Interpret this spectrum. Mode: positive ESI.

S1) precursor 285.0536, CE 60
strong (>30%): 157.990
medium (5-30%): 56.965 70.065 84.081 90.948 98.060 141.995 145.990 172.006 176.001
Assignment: Low-mass fragments fit 98.060 C5H8NO+, 84.081 C5H10N+, 70.065 C4H8N+.

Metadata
Species named by the depositors: Homo sapiens
Title: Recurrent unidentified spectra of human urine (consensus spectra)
